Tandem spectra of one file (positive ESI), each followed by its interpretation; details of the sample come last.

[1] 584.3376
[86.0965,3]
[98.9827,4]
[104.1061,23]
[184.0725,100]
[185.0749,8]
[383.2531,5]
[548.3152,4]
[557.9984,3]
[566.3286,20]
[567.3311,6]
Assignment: Likely formula C30H50NO8P ([M+H]+, ion C30H51NO8P+). (p = 0.93). Retention time: 365 s.
Annotated peaks: 548.3152 C30H47NO6P+; 383.2531 C18H40O6P+; 104.1061 C5H14NO+

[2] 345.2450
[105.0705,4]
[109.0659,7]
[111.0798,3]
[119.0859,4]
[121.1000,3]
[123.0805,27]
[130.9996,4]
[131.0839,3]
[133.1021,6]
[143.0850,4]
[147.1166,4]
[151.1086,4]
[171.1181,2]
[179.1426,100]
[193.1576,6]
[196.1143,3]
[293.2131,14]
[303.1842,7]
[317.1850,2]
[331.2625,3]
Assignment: Low-mass fragments fit 123.0805 C8H11O+. Formula candidates: C22H33O3+ (55% of fragment height); C19H37O3S+ (62% of fragment height). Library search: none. Retention time: 464 s.

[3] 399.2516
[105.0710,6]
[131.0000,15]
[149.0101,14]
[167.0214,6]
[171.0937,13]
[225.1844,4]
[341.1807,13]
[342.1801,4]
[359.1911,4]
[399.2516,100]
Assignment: The ion is C23H36NaO4+. Another ion of the same compound would help confirm this. Retention time: 465 s.

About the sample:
Source given for the study: food metagenome
Acquired on: maXis
Study design: A large collection of diverse food and beverage samples analysed by untargeted LC-MS/MS under the Global FoodOmics protocol. The data are used to build a food chemical inventory and molecular family trees (Qemistree). There is no experimental intervention.
This injection: material: herring 22; method: dilution 5x
Dataset: GFOP - subsets - Qemistree
